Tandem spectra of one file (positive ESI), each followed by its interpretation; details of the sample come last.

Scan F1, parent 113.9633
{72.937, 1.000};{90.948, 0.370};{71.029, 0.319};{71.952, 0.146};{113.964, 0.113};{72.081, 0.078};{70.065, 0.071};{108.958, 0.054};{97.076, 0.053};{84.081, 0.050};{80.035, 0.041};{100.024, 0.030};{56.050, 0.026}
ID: Reads as iron adduct ion (FeC2H4NO+). Estimated probability 0.97. Observed at 0.2 min.

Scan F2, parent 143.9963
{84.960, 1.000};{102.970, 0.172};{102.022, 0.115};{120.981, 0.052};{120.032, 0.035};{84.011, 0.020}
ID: Likely inorganic or metal-containing ion. Estimated probability 0.80. Observed at 0.2 min.

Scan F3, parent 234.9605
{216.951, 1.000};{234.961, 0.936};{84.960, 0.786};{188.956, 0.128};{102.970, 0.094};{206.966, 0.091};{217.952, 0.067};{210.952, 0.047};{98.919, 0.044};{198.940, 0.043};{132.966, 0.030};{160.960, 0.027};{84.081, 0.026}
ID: Likely inorganic or metal-containing ion. Estimated probability 0.80. Observed at 0.2 min.

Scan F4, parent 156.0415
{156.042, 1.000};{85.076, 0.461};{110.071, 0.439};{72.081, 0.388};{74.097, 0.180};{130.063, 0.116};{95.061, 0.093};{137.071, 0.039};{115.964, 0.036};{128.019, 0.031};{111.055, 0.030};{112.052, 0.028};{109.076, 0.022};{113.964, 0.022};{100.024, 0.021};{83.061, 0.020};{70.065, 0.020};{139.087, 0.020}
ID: Likely inorganic or metal-containing ion. A better scan would help confirm this. Estimated probability 0.74. Observed at 0.2 min.

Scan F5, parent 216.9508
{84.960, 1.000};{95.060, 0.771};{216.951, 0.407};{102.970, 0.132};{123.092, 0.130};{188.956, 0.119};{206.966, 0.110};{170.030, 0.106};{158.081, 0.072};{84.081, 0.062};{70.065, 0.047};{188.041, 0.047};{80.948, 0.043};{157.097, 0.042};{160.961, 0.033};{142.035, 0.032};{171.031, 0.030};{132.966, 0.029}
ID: Likely inorganic or metal-containing ion. A better scan would help confirm this. Estimated probability 0.78. Observed at 0.2 min.

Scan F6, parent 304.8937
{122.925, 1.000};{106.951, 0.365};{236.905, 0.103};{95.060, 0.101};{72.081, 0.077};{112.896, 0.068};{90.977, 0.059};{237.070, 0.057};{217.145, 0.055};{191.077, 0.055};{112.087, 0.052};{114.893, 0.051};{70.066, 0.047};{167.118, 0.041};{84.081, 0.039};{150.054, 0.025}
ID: Likely inorganic or metal-containing ion. Estimated probability 0.80. Observed at 0.2 min.

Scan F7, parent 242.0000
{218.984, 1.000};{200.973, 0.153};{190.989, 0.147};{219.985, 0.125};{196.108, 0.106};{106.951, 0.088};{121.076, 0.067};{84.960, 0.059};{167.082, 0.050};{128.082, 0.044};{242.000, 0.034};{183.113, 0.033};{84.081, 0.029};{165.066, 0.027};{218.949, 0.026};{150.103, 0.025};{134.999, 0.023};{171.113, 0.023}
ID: Likely inorganic or metal-containing ion. Estimated probability 0.80. Observed at 0.2 min.

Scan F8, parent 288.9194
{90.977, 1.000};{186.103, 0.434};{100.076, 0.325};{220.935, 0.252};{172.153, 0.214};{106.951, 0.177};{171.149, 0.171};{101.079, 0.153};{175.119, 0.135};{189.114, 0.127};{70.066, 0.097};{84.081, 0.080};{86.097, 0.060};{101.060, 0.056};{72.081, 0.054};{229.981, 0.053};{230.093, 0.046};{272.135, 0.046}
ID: Likely inorganic or metal-containing ion. A better scan would help confirm this. Estimated probability 0.78. Observed at 0.2 min.

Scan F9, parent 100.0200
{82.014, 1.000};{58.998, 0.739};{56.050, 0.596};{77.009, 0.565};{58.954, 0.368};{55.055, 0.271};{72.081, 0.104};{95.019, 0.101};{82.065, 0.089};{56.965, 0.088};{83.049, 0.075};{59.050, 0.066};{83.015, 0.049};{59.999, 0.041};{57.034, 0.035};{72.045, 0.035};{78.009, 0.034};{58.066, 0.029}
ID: No confident formula. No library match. Observed at 0.2 min.

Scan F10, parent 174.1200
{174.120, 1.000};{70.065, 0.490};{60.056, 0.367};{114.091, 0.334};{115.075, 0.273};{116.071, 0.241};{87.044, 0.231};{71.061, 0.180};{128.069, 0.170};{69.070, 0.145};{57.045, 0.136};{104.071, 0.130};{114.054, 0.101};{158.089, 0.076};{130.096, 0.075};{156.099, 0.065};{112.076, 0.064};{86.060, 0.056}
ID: No confident formula. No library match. Observed at 0.3 min.

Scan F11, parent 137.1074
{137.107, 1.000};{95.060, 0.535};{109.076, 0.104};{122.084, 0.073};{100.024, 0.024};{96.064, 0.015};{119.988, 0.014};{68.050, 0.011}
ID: Precursor loses C2H4 to 109.076, C3H6 to 95.060. C8H13N2+; most likely C8H12N2 as [M+H]+. No structure assigned. Estimated probability 0.88. Observed at 0.3 min.
Structure candidates for C8H12N2 [M+H]+, most likely first: 2-Isopropyl-5-methylpyrazine, Cc1cnc(C(C)C)cn1, p=7% | 2-Methyl-3-propylpyrazine, CCCc1nccnc1C, p=5% | none of these, p=88%

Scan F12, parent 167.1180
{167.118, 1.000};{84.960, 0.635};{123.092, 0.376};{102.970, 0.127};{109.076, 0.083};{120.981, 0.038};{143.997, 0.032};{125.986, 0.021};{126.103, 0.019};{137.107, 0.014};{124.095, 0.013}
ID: Ion formula probably C9H15N2O+. A better scan would help confirm this. Observed at 0.3 min.

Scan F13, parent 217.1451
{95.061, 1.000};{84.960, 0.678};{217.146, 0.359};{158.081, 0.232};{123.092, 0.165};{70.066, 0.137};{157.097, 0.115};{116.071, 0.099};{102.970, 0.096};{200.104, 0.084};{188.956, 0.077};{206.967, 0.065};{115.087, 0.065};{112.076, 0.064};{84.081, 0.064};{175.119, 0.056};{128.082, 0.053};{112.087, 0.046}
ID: Low-mass fragments fit 123.092 C7H11N2+, 95.061 C5H7N2+, 70.066 C4H8N+. No confident formula. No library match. Observed at 0.3 min.

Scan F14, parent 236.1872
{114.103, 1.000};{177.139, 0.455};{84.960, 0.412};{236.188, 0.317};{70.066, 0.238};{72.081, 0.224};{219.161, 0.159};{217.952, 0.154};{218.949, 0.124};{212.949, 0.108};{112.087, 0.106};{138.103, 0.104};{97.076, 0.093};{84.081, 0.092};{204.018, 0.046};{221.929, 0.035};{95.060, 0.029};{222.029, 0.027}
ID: Precursor loses NH3 to 219.161. Ion formula probably C12H22N5+. Estimated probability 0.69. Observed at 0.3 min.

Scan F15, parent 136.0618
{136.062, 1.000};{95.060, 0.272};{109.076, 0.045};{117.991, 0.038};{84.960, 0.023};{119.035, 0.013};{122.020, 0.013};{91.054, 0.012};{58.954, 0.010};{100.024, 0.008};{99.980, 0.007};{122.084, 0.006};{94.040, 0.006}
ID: Ion formula C5H6N5+; adduct and structure open. Observed at 0.3 min.

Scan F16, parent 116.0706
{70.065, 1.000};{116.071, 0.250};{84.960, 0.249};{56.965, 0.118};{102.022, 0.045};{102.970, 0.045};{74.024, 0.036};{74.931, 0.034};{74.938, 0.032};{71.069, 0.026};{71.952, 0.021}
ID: Precursor loses CH2O2 to 70.065. [M+H]+ of C5H9NO2, probably Proline, O=C(O)C1CCCN1. Class: Carboxylic acids and derivatives. A better scan would help confirm this. Estimated probability 0.87. Observed at 0.3 min.
Structure candidates for C5H9NO2 [M+H]+, most likely first: Proline, O=C(O)C1CCCN1, p=87% | none of these, p=13%

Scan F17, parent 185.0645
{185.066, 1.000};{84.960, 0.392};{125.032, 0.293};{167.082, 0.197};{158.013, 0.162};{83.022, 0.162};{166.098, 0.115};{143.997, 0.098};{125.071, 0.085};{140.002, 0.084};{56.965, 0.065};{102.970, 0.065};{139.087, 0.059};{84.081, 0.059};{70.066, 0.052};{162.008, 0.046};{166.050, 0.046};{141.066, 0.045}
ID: No confident formula. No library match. Observed at 0.3 min.

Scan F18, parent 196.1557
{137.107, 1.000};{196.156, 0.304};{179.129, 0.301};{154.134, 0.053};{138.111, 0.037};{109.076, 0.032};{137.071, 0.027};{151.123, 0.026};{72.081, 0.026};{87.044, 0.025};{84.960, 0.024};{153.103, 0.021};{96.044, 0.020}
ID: Precursor loses NH3 to 179.129. C9H18N5+; most likely C9H17N5 as [M+H]+. No structure assigned. Estimated probability 0.86. Observed at 0.3 min.

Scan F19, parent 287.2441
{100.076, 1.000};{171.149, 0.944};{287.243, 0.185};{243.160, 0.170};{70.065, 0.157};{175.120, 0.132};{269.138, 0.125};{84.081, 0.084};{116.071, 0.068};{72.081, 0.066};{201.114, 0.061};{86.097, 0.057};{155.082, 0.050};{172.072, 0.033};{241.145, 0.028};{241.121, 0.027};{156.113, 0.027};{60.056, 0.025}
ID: [M+H]+ of C14H30N4O2, probably N1,N12-Diacetylspermine, CC(=O)NCCCNCCCCNCCCNC(C)=O. Class: Carboximidic acids and derivatives. Estimated probability 0.70. Observed at 0.3 min.
Structure candidates for C14H30N4O2 [M+H]+, most likely first: N1,N12-Diacetylspermine, CC(=O)NCCCNCCCCNCCCNC(C)=O, p=70% | none of these, p=30%

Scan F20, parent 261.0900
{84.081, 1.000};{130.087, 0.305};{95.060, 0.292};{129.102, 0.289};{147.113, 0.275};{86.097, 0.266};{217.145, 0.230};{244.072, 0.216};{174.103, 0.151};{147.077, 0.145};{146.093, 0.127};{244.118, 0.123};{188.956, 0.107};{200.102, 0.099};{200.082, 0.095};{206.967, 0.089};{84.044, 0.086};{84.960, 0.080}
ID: Low-mass fragments fit 130.087 C6H12NO2+, 95.060 C5H7N2+, 84.081 C5H10N+. Candidate ion formulas, none certain: C10H17N2O4S+ (score 0.26, explains 58%). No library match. Observed at 0.3 min.

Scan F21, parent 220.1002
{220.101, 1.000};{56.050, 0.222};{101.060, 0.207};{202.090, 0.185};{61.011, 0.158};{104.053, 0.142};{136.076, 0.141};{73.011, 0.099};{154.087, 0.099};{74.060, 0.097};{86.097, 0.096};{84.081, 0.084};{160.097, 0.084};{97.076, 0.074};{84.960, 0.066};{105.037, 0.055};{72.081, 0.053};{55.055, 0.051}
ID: Precursor loses H2O to 202.090. C9H18NO3S+; most likely C9H17NO3S as [M+H]+. No structure assigned. Class: Carboxylic acids and derivatives. Estimated probability 0.76. Observed at 0.3 min.

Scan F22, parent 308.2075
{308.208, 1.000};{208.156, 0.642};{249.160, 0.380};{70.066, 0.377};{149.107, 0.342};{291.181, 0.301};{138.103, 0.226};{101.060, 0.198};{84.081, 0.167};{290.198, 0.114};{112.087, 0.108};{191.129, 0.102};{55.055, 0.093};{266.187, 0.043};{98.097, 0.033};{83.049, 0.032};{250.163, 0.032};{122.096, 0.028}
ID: Precursor loses NH3 to 291.181, H2O to 290.198. Low-mass fragments fit 149.107 C9H13N2+, 138.103 C7H12N3+, 70.066 C4H8N+. Candidate ion formulas, none certain: C15H26N5O2+ (score 0.68, explains 95%). The first would be C15H25N5O2 as [M+H]+. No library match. Observed at 0.3 min.

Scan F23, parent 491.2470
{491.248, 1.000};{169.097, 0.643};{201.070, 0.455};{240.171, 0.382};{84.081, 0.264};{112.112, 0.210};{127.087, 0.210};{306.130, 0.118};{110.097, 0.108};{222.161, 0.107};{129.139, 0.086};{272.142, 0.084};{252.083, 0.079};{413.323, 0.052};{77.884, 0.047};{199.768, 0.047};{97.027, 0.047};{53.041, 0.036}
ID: Low-mass fragments fit 169.097 C8H13N2O2+, 112.112 C7H14N+, 84.081 C5H10N+. No confident formula. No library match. Observed at 0.3 min.

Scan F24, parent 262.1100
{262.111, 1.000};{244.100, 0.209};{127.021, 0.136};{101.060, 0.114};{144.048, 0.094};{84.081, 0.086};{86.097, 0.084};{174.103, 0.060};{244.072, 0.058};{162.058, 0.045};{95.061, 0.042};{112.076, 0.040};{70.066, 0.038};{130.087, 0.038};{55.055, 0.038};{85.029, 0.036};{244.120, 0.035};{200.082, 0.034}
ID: Precursor loses H2O to 244.100. Ion formula probably C11H20NO4S+. A better scan would help confirm this. Estimated probability 0.89. Observed at 0.4 min.

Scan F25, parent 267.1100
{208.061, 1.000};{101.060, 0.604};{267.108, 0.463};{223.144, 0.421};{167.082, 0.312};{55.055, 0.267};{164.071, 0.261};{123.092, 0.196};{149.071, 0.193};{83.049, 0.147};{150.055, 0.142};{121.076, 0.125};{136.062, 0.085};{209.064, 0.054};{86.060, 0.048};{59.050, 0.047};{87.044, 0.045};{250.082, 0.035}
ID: Ion formula probably C11H20KN2O3+. Another ion of the same compound would help confirm this. Estimated probability 0.87. Observed at 0.4 min.

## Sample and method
Organism: Rattus norvegicus
Mass spectrometer: Q Exactive
Preparation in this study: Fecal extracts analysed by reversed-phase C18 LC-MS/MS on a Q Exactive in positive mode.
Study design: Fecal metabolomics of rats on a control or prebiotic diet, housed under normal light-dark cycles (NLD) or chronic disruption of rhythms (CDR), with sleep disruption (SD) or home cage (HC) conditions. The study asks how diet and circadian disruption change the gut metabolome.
Sample: setting: chronic disruption of rhythms; treatment: control diet; material: feces
Project: ONR Primary - Rat - fecal
MassIVE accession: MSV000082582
